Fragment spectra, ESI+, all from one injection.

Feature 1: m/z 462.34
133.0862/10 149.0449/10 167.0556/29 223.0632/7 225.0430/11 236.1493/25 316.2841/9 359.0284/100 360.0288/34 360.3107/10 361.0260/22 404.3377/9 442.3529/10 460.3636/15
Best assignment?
Likely siloxane background ion. Elutes at 21.0 min.

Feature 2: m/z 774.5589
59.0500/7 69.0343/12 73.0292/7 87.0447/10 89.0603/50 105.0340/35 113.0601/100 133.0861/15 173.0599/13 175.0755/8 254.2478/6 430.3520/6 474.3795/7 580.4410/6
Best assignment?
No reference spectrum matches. Formula: undetermined. Low-mass fragments fit 113.0601 C6H9O2+, 89.0603 C4H9O2+, 87.0447 C4H7O2+, 73.0292 C3H5O2+, 69.0343 C4H5O+. Elutes at 21.0 min.

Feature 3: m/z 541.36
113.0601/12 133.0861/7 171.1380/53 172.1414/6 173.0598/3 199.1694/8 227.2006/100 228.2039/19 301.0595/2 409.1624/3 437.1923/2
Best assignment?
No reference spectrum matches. Formula: undetermined. Low-mass fragments fit 113.0601 C6H9O2+. Elutes at 21.0 min.

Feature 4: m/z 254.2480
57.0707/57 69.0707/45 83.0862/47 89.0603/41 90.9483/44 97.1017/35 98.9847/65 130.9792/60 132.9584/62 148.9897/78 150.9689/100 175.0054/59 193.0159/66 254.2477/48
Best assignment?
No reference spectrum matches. Formula: undetermined. Low-mass fragments fit 97.1017 C7H13+, 83.0862 C6H11+, 69.0707 C5H9+. Elutes at 21.0 min.

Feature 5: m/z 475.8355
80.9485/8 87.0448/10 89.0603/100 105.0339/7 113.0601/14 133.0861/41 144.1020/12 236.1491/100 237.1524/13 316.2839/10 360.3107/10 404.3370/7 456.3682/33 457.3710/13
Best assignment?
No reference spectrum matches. Formula: undetermined. Low-mass fragments fit 113.0601 C6H9O2+, 89.0603 C4H9O2+, 87.0448 C4H7O2+. Elutes at 21.1 min.

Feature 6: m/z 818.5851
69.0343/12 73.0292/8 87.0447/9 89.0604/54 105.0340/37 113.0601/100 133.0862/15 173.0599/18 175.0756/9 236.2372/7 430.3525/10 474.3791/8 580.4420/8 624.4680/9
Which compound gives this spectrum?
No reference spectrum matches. Formula: undetermined. Low-mass fragments fit 113.0601 C6H9O2+, 89.0604 C4H9O2+, 87.0447 C4H7O2+, 73.0292 C3H5O2+, 69.0343 C4H5O+. Elutes at 21.1 min.

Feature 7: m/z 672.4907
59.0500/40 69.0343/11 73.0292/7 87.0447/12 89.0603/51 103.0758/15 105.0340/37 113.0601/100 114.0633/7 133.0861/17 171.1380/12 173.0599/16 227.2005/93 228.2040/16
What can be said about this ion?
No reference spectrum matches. Formula: undetermined. Low-mass fragments fit 113.0601 C6H9O2+, 103.0758 C5H11O2+, 89.0603 C4H9O2+, 87.0447 C4H7O2+, 73.0292 C3H5O2+, 69.0343 C4H5O+, 59.0500 C3H7O+. Elutes at 21.1 min.

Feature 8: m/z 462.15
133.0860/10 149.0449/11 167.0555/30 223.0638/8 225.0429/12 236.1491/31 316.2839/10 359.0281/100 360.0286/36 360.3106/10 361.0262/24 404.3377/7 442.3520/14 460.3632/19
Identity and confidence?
Likely siloxane background ion. Elutes at 21.1 min.

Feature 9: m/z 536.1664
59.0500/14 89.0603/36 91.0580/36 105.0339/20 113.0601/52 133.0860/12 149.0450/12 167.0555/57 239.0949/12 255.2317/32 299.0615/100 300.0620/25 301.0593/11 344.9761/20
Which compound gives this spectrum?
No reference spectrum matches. Formula: undetermined. Low-mass fragments fit 149.0450 C5H9O5+, 113.0601 C6H9O2+, 89.0603 C4H9O2+, 59.0500 C3H7O+. Elutes at 21.1 min.

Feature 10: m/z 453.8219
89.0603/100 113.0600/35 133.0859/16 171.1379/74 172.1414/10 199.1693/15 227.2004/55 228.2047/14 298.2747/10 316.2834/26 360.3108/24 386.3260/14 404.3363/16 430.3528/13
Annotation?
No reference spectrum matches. Formula: undetermined. Low-mass fragments fit 113.0600 C6H9O2+, 89.0603 C4H9O2+. Elutes at 21.1 min.

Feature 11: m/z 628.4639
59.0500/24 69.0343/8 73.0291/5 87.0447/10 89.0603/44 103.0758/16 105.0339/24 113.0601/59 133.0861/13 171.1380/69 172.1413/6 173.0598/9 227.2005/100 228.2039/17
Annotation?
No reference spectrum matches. Formula: undetermined. Low-mass fragments fit 113.0601 C6H9O2+, 103.0758 C5H11O2+, 89.0603 C4H9O2+, 87.0447 C4H7O2+, 73.0291 C3H5O2+, 69.0343 C4H5O+, 59.0500 C3H7O+. Elutes at 21.1 min.

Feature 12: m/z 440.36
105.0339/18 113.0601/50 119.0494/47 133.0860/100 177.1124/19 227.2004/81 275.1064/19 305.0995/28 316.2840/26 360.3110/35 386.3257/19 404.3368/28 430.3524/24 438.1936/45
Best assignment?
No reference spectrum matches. Formula: undetermined. Low-mass fragments fit 113.0601 C6H9O2+. Elutes at 21.1 min.

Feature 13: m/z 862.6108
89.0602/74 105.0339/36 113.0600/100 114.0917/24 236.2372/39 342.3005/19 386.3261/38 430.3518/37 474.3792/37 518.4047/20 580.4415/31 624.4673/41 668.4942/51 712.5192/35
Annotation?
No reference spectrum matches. Formula: undetermined. Low-mass fragments fit 114.0917 C6H12NO+, 113.0600 C6H9O2+, 89.0602 C4H9O2+. Elutes at 21.1 min.

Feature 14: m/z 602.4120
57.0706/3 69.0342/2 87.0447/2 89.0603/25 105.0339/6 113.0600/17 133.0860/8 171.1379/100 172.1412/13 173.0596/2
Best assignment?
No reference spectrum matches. Formula: undetermined. Low-mass fragments fit 113.0600 C6H9O2+, 89.0603 C4H9O2+. Elutes at 21.1 min.

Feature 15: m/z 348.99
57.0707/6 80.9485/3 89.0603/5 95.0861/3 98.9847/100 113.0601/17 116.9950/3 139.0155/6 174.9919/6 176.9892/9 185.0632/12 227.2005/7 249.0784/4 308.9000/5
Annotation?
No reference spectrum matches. Formula: undetermined. Low-mass fragments fit 113.0601 C6H9O2+, 89.0603 C4H9O2+, 57.0707 C4H9+. Elutes at 21.1 min.

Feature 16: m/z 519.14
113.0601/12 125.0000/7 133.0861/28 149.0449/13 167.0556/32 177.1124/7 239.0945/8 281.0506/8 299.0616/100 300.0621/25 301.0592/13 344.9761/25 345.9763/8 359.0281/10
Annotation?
Likely siloxane background ion. Elutes at 21.1 min.

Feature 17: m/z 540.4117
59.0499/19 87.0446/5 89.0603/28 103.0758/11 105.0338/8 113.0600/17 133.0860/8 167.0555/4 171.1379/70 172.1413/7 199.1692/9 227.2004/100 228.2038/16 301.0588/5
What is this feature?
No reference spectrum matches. Formula: undetermined. Low-mass fragments fit 113.0600 C6H9O2+, 103.0758 C5H11O2+, 89.0603 C4H9O2+, 59.0499 C3H7O+. Elutes at 21.1 min.

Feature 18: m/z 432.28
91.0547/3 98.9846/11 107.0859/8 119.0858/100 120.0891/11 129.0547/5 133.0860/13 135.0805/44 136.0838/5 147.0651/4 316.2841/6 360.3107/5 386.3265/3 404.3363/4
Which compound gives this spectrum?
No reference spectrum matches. Formula: undetermined. Low-mass fragments fit 119.0858 C9H11+, 107.0859 C8H11+. Elutes at 21.1 min.

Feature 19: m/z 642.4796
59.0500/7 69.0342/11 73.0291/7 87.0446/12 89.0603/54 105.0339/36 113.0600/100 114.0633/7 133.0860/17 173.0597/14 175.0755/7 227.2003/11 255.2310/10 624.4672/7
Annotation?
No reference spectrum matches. Formula: undetermined. Low-mass fragments fit 113.0600 C6H9O2+, 89.0603 C4H9O2+, 87.0446 C4H7O2+, 73.0291 C3H5O2+, 69.0342 C4H5O+, 59.0500 C3H7O+. Elutes at 21.1 min.

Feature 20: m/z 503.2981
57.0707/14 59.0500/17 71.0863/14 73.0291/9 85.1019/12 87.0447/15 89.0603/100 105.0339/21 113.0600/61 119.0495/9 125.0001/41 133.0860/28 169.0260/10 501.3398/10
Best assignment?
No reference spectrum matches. Formula: undetermined. Low-mass fragments fit 113.0600 C6H9O2+, 89.0603 C4H9O2+, 87.0447 C4H7O2+, 85.1019 C6H13+, 73.0291 C3H5O2+, 71.0863 C5H11+, 59.0500 C3H7O+, 57.0707 C4H9+. Elutes at 21.1 min.

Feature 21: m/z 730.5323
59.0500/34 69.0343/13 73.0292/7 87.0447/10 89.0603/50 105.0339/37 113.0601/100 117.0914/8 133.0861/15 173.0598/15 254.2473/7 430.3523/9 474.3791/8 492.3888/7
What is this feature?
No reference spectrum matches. Formula: undetermined. Low-mass fragments fit 117.0914 C6H13O2+, 113.0601 C6H9O2+, 89.0603 C4H9O2+, 87.0447 C4H7O2+, 73.0292 C3H5O2+, 69.0343 C4H5O+, 59.0500 C3H7O+. Elutes at 21.2 min.

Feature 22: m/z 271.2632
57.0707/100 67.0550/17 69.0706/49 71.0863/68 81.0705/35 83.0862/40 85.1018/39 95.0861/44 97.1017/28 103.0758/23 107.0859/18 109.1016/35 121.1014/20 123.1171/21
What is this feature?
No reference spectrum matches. Formula: undetermined. Low-mass fragments fit 103.0758 C5H11O2+, 97.1017 C7H13+, 85.1018 C6H13+, 83.0862 C6H11+, 71.0863 C5H11+, 69.0706 C5H9+, 67.0550 C5H7+. Elutes at 21.2 min.

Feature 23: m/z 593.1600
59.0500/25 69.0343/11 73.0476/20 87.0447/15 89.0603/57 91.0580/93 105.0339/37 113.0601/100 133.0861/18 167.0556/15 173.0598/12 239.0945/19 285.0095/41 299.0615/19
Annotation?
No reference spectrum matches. Formula: undetermined. Low-mass fragments fit 113.0601 C6H9O2+, 89.0603 C4H9O2+, 87.0447 C4H7O2+, 69.0343 C4H5O+, 59.0500 C3H7O+. Elutes at 21.2 min.

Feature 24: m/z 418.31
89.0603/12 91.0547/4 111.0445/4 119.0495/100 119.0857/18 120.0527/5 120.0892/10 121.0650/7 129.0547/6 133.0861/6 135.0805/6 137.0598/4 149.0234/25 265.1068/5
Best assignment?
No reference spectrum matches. Formula: undetermined. Low-mass fragments fit 121.0650 C8H9O+, 119.0857 C9H11+, 89.0603 C4H9O2+. Elutes at 21.2 min.

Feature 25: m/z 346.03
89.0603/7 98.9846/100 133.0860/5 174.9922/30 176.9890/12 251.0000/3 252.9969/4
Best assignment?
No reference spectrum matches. Formula: undetermined. Low-mass fragments fit 89.0603 C4H9O2+. Elutes at 21.2 min.

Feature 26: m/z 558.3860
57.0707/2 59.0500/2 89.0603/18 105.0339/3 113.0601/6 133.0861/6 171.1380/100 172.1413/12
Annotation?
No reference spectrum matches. Formula: undetermined. Low-mass fragments fit 113.0601 C6H9O2+, 89.0603 C4H9O2+. Elutes at 21.2 min.

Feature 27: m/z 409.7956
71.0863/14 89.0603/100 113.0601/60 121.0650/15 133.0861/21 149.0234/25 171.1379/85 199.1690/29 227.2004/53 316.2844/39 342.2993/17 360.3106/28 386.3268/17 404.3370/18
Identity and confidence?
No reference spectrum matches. Formula: undetermined. Low-mass fragments fit 121.0650 C8H9O+, 113.0601 C6H9O2+, 89.0603 C4H9O2+, 71.0863 C5H11+. Elutes at 21.2 min.

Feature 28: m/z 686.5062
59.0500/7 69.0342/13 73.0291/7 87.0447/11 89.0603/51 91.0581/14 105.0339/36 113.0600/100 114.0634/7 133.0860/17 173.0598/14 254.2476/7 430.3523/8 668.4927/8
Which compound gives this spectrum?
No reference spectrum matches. Formula: undetermined. Low-mass fragments fit 113.0600 C6H9O2+, 89.0603 C4H9O2+, 87.0447 C4H7O2+, 73.0291 C3H5O2+, 69.0342 C4H5O+, 59.0500 C3H7O+. Elutes at 21.2 min.

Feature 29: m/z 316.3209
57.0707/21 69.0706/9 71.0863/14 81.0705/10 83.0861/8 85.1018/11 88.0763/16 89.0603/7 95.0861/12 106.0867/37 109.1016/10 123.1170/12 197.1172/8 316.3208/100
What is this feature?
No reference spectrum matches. Formula: undetermined. Low-mass fragments fit 109.1016 C8H13+, 106.0867 C4H12NO2+, 95.0861 C7H11+, 89.0603 C4H9O2+, 88.0763 C4H10NO+, 85.1018 C6H13+, 83.0861 C6H11+, 81.0705 C6H9+, 71.0863 C5H11+, 69.0706 C5H9+. Elutes at 21.2 min.

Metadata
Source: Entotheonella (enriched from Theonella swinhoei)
MS platform: Q Exactive
Study: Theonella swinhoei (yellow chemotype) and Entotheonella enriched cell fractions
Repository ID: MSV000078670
